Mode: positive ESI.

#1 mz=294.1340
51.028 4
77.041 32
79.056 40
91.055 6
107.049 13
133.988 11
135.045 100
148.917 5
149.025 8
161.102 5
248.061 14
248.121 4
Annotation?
C15H20NO5+; most likely C15H19NO5 as [M+H]+. No structure assigned. Retention time: 19.4 min.
Peaks:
- m/z 91.055 C7H7+
- m/z 107.049 C7H7O+ loss of C8H13NO4
- m/z 135.045 C8H7O2+ loss of C7H13NO3
- m/z 149.025 C8H5O3+ loss of C7H15NO2

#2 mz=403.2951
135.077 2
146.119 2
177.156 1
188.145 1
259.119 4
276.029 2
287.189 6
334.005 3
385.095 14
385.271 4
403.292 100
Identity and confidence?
Tentative composition C22H40N2NaO3+. This ion alone may not settle the call. Retention time: 19.4 min.

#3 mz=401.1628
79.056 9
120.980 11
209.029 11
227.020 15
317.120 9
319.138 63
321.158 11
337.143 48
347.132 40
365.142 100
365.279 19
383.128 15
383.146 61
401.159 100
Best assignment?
Mass differences fit 2 H2O to 365.142, 3 H2O to 347.132. Retention time: 19.4 min.

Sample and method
Source given for the study: vinegar
MS platform: Agilent 5977B,  TripleTOF5600
Material: commercial vinegar
Study: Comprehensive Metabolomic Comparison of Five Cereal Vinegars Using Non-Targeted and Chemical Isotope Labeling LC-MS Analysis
